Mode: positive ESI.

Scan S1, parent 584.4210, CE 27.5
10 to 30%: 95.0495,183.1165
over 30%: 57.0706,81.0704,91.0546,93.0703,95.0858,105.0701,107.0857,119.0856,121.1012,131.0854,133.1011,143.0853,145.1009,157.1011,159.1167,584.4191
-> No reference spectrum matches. No formula scored well. Fragments with one fitting formula: 159.1167 C12H15+, 157.1011 C12H13+, 145.1009 C11H13+, 143.0853 C11H11+, 133.1011 C10H13+, 131.0854 C10H11+, 121.1012 C9H13+, 119.0856 C9H11+, 107.0857 C8H11+, 105.0701 C8H9+, 95.0858 C7H11+, 95.0495 C6H7O+, 93.0703 C7H9+, 91.0546 C7H7+, 81.0704 C6H9+. Commonly read as 91.0546 (benzyl or tropylium), though other structures fit.

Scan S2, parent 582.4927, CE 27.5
up to 10%: 57.0342,69.0705,83.0858,99.1173 [C7H15+],101.0964 [C6H13O+],141.1642 [C10H21+],175.1331 [C9H19O3+],213.2219,233.1742,271.2623,315.2881
10 to 30%: 199.2049 [C13H27O+]
over 30%: 57.0707 [C4H9+],59.0499 [C3H7O+],71.0862 [C5H11+],85.1017 [C6H13+],117.0910 [C6H13O2+],257.2470 [C16H33O2+]
-> [M+NH4]+ of C31H64O8; a weak lead is CCCCCCCCCCCCOCC(C)OCC(C)OCC(C)OCC(C)OCC(C)OCCOCCO or something close to it. Likely class: Organooxygen compounds. Estimated probability 0.51.
Ranked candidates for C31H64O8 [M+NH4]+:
- CCCCCCCCCCOCC(C)OCC(C)OCC(C)OCC(C)OCC(C)OCC(C)OCC(C)O (in silico), p=0.11
- CCCCCCCCCCCCOCC(C)OCC(C)OCC(C)OCC(C)OCC(C)OCCOCCO, p=0.06
- CCCCCCCCCCCCCOCC(C)OCC(C)OCC(C)OCC(C)OCCOCCOCCO, p=0.05
- not listed, p=0.78

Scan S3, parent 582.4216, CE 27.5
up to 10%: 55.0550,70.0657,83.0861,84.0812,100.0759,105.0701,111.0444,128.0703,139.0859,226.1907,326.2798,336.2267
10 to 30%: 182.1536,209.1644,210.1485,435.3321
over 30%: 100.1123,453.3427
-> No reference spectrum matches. No formula scored well. Fragments with one fitting formula: 100.1123 C6H14N+, 83.0861 C6H11+, 70.0657 C4H8N+.

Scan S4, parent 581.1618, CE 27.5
up to 10%: 67.0547 [C5H7+],69.0340,69.0706,81.0703 [C6H9+],91.0547,93.0703 [C7H9+],95.0859,105.0700 [C8H9+],109.1012 [C8H13+],119.0856,121.1011,133.1011,162.0762,167.0701,333.1097 [C19H18NaO4+],495.1591
10 to 30%: 537.1723 [C27H30NaO10+ loss of CO2]
over 30%: 581.1619 [C28H30NaO12+ (precursor)]
-> Likely formula C28H30O12 ([M+Na]+, ion C28H30NaO12+). Estimated probability 0.88.

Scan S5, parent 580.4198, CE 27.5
up to 10%: 109.1014 [C8H13+]
10 to 30%: 55.0550 [C4H7+],69.0705 [C5H9+],79.0548 [C6H7+],83.0860 [C6H11+],93.0702 [C7H9+],107.0857 [C8H11+],119.0854 [C9H11+],135.1167 [C10H15+],145.1010 [C11H13+]
over 30%: 67.0549 [C5H7+],81.0704 [C6H9+],95.0859 [C7H11+],163.1116 [C11H15O+],227.1271 [C12H19O4+],283.1532 [C15H23O5+],337.2729 [C21H37O3+],545.3821 [C33H53O6+ loss of H2O + NH3]
-> Tentative composition C33H58NO7+.

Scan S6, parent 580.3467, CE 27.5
10 to 30%: 85.0291 [C4H5O2+],135.1166 [C10H15+]
over 30%: 67.0549 [C5H7+],69.0342 [C4H5O+],79.0549 [C6H7+],81.0341 [C5H5O+],81.0705 [C6H9+],91.0547 [C7H7+],93.0703 [C7H9+],95.0859 [C7H11+],97.0288 [C5H5O2+],105.0700 [C8H9+],107.0859 [C8H11+],109.1016 [C8H13+],117.0701 [C9H9+],119.0857 [C9H11+],121.1013 [C9H13+],131.0854 [C10H11+]
-> Tentative composition C31H50NO9+. Estimated probability 0.76.

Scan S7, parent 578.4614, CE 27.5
10 to 30%: 55.0550 [C4H7+],57.0707 [C4H9+],67.0549 [C5H7+],69.0705 [C5H9+],71.0860 [C5H11+],83.0860 [C6H11+],93.0702 [C7H9+],97.1014 [C7H13+],109.1013 [C8H13+],135.1168 [C10H15+],227.1272 [C12H19O4+],335.2576,413.3606,451.3770 [C28H51O4+ loss of C3H13NO4],469.3886 [C28H53O5+ loss of C3H11NO3]
over 30%: 81.0704 [C6H9+],95.0859 [C7H11+],543.4284
-> Likely formula C31H60O8 ([M+NH4]+, ion C31H64NO8+). Estimated probability 0.96.

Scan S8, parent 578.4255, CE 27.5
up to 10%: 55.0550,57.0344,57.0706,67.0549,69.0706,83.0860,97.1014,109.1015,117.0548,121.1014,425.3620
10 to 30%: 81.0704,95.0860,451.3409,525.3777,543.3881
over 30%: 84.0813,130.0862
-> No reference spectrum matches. Ranked ion formulas (unconfirmed): C30H60NO9+, score 0.72. If C30H60NO9+: assigned ions: 543.3881 C30H55O8+, 525.3777 C30H53O7+, 451.3409 C27H47O5+, 425.3620 C26H49O4+, 121.1014 C9H13+, 117.0548 C5H9O3+, 109.1015 C8H13+, 97.1014 C7H13+, 95.0860 C7H11+, 83.0860 C6H11+, 81.0704 C6H9+, 69.0706 C5H9+, 67.0549 C5H7+, 57.0706 C4H9+, 57.0344 C3H5O+, 55.0550 C4H7+.

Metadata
Source given for the study: Pithecellobium dulce
Mass spectrometer: Q Exactive
Dataset: Reference metabolome of Pithecellobium dulce, several tissues, redundant spectra removed
